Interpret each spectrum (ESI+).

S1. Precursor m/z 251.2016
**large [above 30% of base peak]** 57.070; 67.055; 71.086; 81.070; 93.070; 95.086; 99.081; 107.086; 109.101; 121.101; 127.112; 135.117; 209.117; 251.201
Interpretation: The ion is C16H27O2+. RT 274 s.
Annotated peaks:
  m/z 57.070 C4H9+
  m/z 67.055 C5H7+
  m/z 71.086 C5H11+
  m/z 81.070 C6H9+
  m/z 93.070 C7H9+
  m/z 95.086 C7H11+
  m/z 99.081 C6H11O+
  m/z 107.086 C8H11+
  m/z 109.101 C8H13+
  m/z 127.112 C8H15O+
  m/z 135.117 C10H15+
  m/z 251.201 precursor

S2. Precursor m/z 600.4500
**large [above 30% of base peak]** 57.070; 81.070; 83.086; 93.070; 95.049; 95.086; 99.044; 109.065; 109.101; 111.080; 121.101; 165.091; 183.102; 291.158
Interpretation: Likely formula C33H58O8 ([M+NH4]+, ion C33H62NO8+). This scan alone may not settle the call. RT 347 s.
Annotated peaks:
  m/z 57.070 C4H9+
  m/z 81.070 C6H9+
  m/z 83.086 C6H11+
  m/z 93.070 C7H9+
  m/z 95.049 C6H7O+
  m/z 95.086 C7H11+
  m/z 99.044 C5H7O2+
  m/z 109.065 C7H9O+
  m/z 109.101 C8H13+
  m/z 111.080 C7H11O+
  m/z 165.091 C10H13O2+
  m/z 183.102 C10H15O3+
  m/z 291.158 C17H23O4+

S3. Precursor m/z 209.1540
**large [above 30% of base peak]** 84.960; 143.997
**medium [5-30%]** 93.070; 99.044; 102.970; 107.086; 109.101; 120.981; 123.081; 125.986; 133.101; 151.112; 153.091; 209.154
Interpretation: Likely formula C13H20O2 ([M+H]+, ion C13H21O2+). Some main peaks are unassigned, so the spectrum may be mixed. RT 275 s.

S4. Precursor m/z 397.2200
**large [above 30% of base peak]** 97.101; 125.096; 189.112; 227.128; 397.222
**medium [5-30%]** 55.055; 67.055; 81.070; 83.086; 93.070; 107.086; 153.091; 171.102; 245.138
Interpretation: Tentative composition C19H34NaO7+. Another ion of the same compound would help confirm this. RT 241 s.
Annotated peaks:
  m/z 55.055 C4H7+
  m/z 67.055 C5H7+
  m/z 81.070 C6H9+
  m/z 83.086 C6H11+
  m/z 93.070 C7H9+
  m/z 97.101 C7H13+
  m/z 107.086 C8H11+
  m/z 153.091 C9H13O2+
  m/z 171.102 C9H15O3+
  m/z 189.112 C9H17O4+
  m/z 227.128 C12H19O4+
  m/z 245.138 C12H21O5+
  m/z 397.222 precursor

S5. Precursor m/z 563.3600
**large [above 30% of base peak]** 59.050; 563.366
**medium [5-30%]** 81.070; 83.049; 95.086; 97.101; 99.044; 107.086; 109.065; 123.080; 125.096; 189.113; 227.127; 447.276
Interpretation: Low-mass fragments fit 109.065 C7H9O+, 107.086 C8H11+, 97.101 C7H13+, 95.086 C7H11+, 83.049 C5H7O+, 81.070 C6H9+, 59.050 C3H7O+. Candidate ion formulas, none certain: C32H51O8+ (100% of fragment height). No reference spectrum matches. RT 249 s.

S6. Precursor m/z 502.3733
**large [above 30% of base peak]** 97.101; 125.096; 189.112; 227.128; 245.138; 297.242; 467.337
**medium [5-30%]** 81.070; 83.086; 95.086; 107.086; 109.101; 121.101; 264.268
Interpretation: The ion is C27H52NO7+. This scan alone may not settle the call. RT 337 s.
Annotated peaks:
  m/z 81.070 C6H9+
  m/z 83.086 C6H11+
  m/z 95.086 C7H11+
  m/z 97.101 C7H13+
  m/z 107.086 C8H11+
  m/z 109.101 C8H13+
  m/z 189.112 C9H17O4+
  m/z 227.128 C12H19O4+
  m/z 245.138 C12H21O5+
  m/z 264.268 C18H34N+
  m/z 297.242 C18H33O3+
  m/z 467.337 C27H47O6+ (loss of H2O + NH3)

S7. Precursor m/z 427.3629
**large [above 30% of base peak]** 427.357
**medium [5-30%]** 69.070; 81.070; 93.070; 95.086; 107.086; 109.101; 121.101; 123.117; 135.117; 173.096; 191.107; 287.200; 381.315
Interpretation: Candidate ion formulas, none certain: C23H47N4O3+ (86% of fragment height). If right, neutral C23H46N4O3, [M+H]+. Assuming C23H47N4O3+: main product ions: 191.107 C12H15O2+, 173.096 C12H13O+, 135.117 C10H15+, 123.117 C9H15+, 109.101 C8H13+, 107.086 C8H11+, 95.086 C7H11+, 93.070 C7H9+, 81.070 C6H9+, 69.070 C5H9+. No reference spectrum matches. RT 346 s.

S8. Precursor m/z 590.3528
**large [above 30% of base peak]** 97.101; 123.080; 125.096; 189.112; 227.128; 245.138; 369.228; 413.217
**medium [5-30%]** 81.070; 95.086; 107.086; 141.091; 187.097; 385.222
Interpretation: Tentative composition C29H52NO11+. RT 280 s.
Annotated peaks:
  m/z 81.070 C6H9+
  m/z 95.086 C7H11+
  m/z 97.101 C7H13+
  m/z 107.086 C8H11+
  m/z 141.091 C8H13O2+
  m/z 187.097 C9H15O4+
  m/z 189.112 C9H17O4+
  m/z 227.128 C12H19O4+
  m/z 245.138 C12H21O5+
  m/z 369.228 C20H33O6+
  m/z 385.222 C20H33O7+
  m/z 413.217 C21H33O8+

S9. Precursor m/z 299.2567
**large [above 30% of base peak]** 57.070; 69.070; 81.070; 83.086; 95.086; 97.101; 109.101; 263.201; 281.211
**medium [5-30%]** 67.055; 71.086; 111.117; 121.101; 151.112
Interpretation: Likely formula C18H34O3 ([M+H]+, ion C18H35O3+). RT 295 s.
Annotated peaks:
  m/z 57.070 C4H9+
  m/z 67.055 C5H7+
  m/z 69.070 C5H9+
  m/z 71.086 C5H11+
  m/z 81.070 C6H9+
  m/z 83.086 C6H11+
  m/z 95.086 C7H11+
  m/z 97.101 C7H13+
  m/z 109.101 C8H13+
  m/z 111.117 C8H15+
  m/z 151.112 C10H15O+

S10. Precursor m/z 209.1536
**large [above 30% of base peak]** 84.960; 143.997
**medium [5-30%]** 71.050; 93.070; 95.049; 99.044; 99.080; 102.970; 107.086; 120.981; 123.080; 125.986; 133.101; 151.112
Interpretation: The ion is C13H21O2+. This scan alone may not settle the call. Some main peaks are unassigned, so the spectrum may be mixed. RT 252 s.

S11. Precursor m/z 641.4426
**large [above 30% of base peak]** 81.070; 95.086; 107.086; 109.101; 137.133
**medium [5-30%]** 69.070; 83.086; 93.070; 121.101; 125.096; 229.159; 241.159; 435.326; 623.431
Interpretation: Tentative composition C39H61O7+. Another ion of the same compound would help confirm this. RT 311 s.
Annotated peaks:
  m/z 69.070 C5H9+
  m/z 81.070 C6H9+
  m/z 83.086 C6H11+
  m/z 93.070 C7H9+
  m/z 95.086 C7H11+
  m/z 107.086 C8H11+
  m/z 109.101 C8H13+
  m/z 137.133 C10H17+
  m/z 229.159 C16H21O+
  m/z 241.159 C17H21O+
  m/z 435.326 C30H43O2+
  m/z 623.431 C39H59O6+ (loss of H2O)

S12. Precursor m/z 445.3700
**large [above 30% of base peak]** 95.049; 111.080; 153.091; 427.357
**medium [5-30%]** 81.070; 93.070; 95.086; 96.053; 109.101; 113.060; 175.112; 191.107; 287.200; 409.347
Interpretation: Likely formula C29H48O3 ([M+H]+, ion C29H49O3+). RT 350 s.
Annotated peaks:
  m/z 81.070 C6H9+
  m/z 93.070 C7H9+
  m/z 95.049 C6H7O+
  m/z 95.086 C7H11+
  m/z 109.101 C8H13+
  m/z 111.080 C7H11O+
  m/z 113.060 C6H9O2+
  m/z 153.091 C9H13O2+
  m/z 175.112 C12H15O+
  m/z 191.107 C12H15O2+
  m/z 287.200 C19H27O2+
  m/z 409.347 C29H45O+ (loss of 2 H2O)
  m/z 427.357 C29H47O2+ (loss of H2O)

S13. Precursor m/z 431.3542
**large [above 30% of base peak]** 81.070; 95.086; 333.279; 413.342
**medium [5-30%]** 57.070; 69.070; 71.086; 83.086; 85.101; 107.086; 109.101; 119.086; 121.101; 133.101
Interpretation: Tentative composition C28H47O3+. RT 344 s.
Annotated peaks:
  m/z 57.070 C4H9+
  m/z 69.070 C5H9+
  m/z 71.086 C5H11+
  m/z 81.070 C6H9+
  m/z 83.086 C6H11+
  m/z 85.101 C6H13+
  m/z 95.086 C7H11+
  m/z 107.086 C8H11+
  m/z 109.101 C8H13+
  m/z 119.086 C9H11+
  m/z 333.279 C22H37O2+ (loss of C6H10O)
  m/z 413.342 C28H45O2+ (loss of H2O)

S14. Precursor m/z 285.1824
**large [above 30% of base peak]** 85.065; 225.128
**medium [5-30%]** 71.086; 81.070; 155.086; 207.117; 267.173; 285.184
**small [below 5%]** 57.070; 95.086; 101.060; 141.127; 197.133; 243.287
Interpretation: Tentative composition C19H25O2+. RT 303 s.
Annotated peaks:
  m/z 57.070 C4H9+
  m/z 71.086 C5H11+
  m/z 81.070 C6H9+
  m/z 85.065 C5H9O+
  m/z 95.086 C7H11+
  m/z 101.060 C5H9O2+
  m/z 155.086 C12H11+
  m/z 207.117 C16H15+ (loss of C3H10O2)
  m/z 225.128 C16H17O+ (loss of C3H8O)
  m/z 267.173 C19H23O+ (loss of H2O)
  m/z 285.184 precursor

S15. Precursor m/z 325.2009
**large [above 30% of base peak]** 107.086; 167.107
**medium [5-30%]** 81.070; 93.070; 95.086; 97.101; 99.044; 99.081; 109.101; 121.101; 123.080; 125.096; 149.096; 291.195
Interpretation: A weak lead: FA 18:4;O3, C18H28O5, [M+H]+. RT 246 s.
Annotated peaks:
  m/z 81.070 C6H9+
  m/z 93.070 C7H9+
  m/z 95.086 C7H11+
  m/z 97.101 C7H13+
  m/z 99.044 C5H7O2+
  m/z 99.081 C6H11O+
  m/z 107.086 C8H11+
  m/z 109.101 C8H13+
  m/z 149.096 C10H13O+
  m/z 167.107 C10H15O2+

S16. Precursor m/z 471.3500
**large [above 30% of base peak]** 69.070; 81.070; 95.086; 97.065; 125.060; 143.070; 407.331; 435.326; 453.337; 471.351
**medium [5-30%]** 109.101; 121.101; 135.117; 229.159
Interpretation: Low-mass fragments fit 135.117 C10H15+, 125.060 C7H9O2+, 109.101 C8H13+, 97.065 C6H9O+, 95.086 C7H11+, 81.070 C6H9+, 69.070 C5H9+. No formula scored well. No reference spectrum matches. RT 336 s.

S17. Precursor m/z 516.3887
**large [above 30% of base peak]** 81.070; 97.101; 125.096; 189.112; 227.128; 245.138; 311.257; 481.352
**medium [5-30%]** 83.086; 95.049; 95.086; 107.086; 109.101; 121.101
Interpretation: Tentative composition C28H54NO7+. RT 340 s.
Annotated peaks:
  m/z 81.070 C6H9+
  m/z 83.086 C6H11+
  m/z 95.049 C6H7O+
  m/z 95.086 C7H11+
  m/z 97.101 C7H13+
  m/z 107.086 C8H11+
  m/z 109.101 C8H13+
  m/z 189.112 C9H17O4+
  m/z 227.128 C12H19O4+
  m/z 245.138 C12H21O5+
  m/z 311.257 C19H35O3+
  m/z 481.352 C28H49O6+ (loss of H2O + NH3)

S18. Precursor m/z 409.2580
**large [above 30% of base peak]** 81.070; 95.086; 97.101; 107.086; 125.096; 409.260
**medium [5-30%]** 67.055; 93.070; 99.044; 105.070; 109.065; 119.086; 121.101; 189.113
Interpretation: Candidate ion formulas, none certain: C23H37O6+ (100% of fragment height). Assuming C23H37O6+: fragment formulas: 189.113 C9H17O4+, 119.086 C9H11+, 109.065 C7H9O+, 107.086 C8H11+, 105.070 C8H9+, 99.044 C5H7O2+, 97.101 C7H13+, 95.086 C7H11+, 93.070 C7H9+, 81.070 C6H9+, 67.055 C5H7+. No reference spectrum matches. RT 267 s.

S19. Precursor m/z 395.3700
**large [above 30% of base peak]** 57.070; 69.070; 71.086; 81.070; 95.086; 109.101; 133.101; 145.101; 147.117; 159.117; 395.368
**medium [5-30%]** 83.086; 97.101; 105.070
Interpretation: Low-mass fragments fit 159.117 C12H15+, 147.117 C11H15+, 145.101 C11H13+, 109.101 C8H13+, 105.070 C8H9+, 97.101 C7H13+, 95.086 C7H11+, 83.086 C6H11+, 81.070 C6H9+, 71.086 C5H11+, 69.070 C5H9+, 57.070 C4H9+. No formula scored well. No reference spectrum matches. RT 343 s.

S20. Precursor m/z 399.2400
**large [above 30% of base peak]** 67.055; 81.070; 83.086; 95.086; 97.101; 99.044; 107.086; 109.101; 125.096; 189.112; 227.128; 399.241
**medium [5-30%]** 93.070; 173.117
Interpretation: Low-mass fragments fit 109.101 C8H13+, 107.086 C8H11+, 99.044 C5H7O2+, 97.101 C7H13+, 95.086 C7H11+, 93.070 C7H9+, 83.086 C6H11+, 81.070 C6H9+, 67.055 C5H7+. Candidate ion formulas, none certain: C20H36N2O4P+ (100% of fragment height). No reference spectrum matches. RT 253 s.

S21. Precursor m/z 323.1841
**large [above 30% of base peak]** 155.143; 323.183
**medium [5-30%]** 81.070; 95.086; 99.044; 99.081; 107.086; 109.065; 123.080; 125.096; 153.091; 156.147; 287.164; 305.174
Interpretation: Tentative composition C18H27O5+. This scan alone may not settle the call. RT 239 s.
Annotated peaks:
  m/z 81.070 C6H9+
  m/z 95.086 C7H11+
  m/z 99.044 C5H7O2+
  m/z 99.081 C6H11O+
  m/z 107.086 C8H11+
  m/z 109.065 C7H9O+
  m/z 153.091 C9H13O2+
  m/z 155.143 C10H19O+
  m/z 287.164 C18H23O3+ (loss of 2 H2O)
  m/z 305.174 C18H25O4+ (loss of H2O)
  m/z 323.183 precursor

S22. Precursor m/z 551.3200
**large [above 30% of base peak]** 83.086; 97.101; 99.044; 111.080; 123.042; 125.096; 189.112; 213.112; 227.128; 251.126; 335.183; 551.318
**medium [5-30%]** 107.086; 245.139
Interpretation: Low-mass fragments fit 107.086 C8H11+, 99.044 C5H7O2+, 97.101 C7H13+, 83.086 C6H11+. Candidate ion formulas, none certain: C28H48NaO9+ (100% of fragment height). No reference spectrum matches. RT 254 s.

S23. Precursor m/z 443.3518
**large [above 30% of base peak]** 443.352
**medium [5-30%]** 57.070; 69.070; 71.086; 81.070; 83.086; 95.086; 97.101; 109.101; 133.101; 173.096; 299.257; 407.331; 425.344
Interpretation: Likely formula C29H46O3 ([M+H]+, ion C29H47O3+). RT 337 s.
Annotated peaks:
  m/z 57.070 C4H9+
  m/z 69.070 C5H9+
  m/z 71.086 C5H11+
  m/z 81.070 C6H9+
  m/z 83.086 C6H11+
  m/z 95.086 C7H11+
  m/z 97.101 C7H13+
  m/z 109.101 C8H13+
  m/z 173.096 C12H13O+
  m/z 299.257 C18H35O3+
  m/z 407.331 C29H43O+ (loss of 2 H2O)
  m/z 443.352 precursor

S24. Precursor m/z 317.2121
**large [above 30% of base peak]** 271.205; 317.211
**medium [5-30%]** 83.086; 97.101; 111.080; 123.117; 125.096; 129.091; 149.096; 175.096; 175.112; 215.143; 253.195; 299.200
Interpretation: Tentative composition C20H29O3+. RT 247 s.
Annotated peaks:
  m/z 83.086 C6H11+
  m/z 97.101 C7H13+
  m/z 111.080 C7H11O+
  m/z 123.117 C9H15+
  m/z 129.091 C7H13O2+
  m/z 149.096 C10H13O+
  m/z 175.112 C12H15O+
  m/z 215.143 C15H19O+
  m/z 253.195 C19H25+ (loss of CH2O2 + H2O)
  m/z 271.205 C19H27O+ (loss of CH2O2)
  m/z 299.200 C20H27O2+ (loss of H2O)
  m/z 317.211 precursor

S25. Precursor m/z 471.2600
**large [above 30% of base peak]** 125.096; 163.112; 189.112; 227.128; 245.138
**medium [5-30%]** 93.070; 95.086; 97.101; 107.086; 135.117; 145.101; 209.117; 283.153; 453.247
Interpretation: Likely formula C24H38O9 ([M+H]+, ion C24H39O9+). RT 262 s.
Annotated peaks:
  m/z 93.070 C7H9+
  m/z 95.086 C7H11+
  m/z 97.101 C7H13+
  m/z 107.086 C8H11+
  m/z 135.117 C10H15+
  m/z 145.101 C11H13+
  m/z 163.112 C11H15O+
  m/z 189.112 C9H17O4+
  m/z 209.117 C12H17O3+
  m/z 227.128 C12H19O4+
  m/z 245.138 C12H21O5+
  m/z 283.153 C15H23O5+
  m/z 453.247 C24H37O8+ (loss of H2O)

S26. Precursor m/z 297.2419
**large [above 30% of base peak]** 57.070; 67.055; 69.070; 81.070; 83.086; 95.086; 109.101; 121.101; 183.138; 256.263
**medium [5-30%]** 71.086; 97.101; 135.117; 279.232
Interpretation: The ion is C18H33O3+. RT 336 s.
Annotated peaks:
  m/z 57.070 C4H9+
  m/z 67.055 C5H7+
  m/z 69.070 C5H9+
  m/z 71.086 C5H11+
  m/z 81.070 C6H9+
  m/z 83.086 C6H11+
  m/z 95.086 C7H11+
  m/z 97.101 C7H13+
  m/z 109.101 C8H13+
  m/z 135.117 C10H15+
  m/z 183.138 C11H19O2+
  m/z 279.232 C18H31O2+ (loss of H2O)

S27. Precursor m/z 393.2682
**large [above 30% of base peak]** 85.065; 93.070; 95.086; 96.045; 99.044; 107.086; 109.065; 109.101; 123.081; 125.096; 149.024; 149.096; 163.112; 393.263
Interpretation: Low-mass fragments fit 163.112 C11H15O+, 149.096 C10H13O+, 109.101 C8H13+, 109.065 C7H9O+, 107.086 C8H11+, 99.044 C5H7O2+, 96.045 C5H6NO+, 95.086 C7H11+, 93.070 C7H9+, 85.065 C5H9O+. Candidate ion formulas, none certain: C20H41O5S+ (94% of fragment height). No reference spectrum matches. RT 258 s.

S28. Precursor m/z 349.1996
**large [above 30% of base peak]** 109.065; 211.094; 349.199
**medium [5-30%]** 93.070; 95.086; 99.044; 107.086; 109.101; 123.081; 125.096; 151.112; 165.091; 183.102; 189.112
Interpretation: Low-mass fragments fit 151.112 C10H15O+, 109.101 C8H13+, 109.065 C7H9O+, 107.086 C8H11+, 99.044 C5H7O2+, 95.086 C7H11+, 93.070 C7H9+. No formula scored well. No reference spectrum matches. RT 282 s.

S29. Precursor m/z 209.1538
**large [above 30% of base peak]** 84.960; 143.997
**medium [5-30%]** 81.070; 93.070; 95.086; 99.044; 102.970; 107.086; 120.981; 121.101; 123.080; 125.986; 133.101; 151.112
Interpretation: The ion is C13H21O2+. This scan alone may not settle the call. Some main peaks are unassigned, so the spectrum may be mixed. RT 263 s.

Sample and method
Species: Homo sapiens
Instrument: Q Exactive
Preparation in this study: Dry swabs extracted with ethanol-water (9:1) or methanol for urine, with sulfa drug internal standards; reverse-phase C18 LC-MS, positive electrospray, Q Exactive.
Extract: ethanol-water (9:1)
Clinical group: healthy
Material: anal region
Method: C18 positive ESI, Q Exactive
Study: Amerindians UrbanizationGradient
Accession: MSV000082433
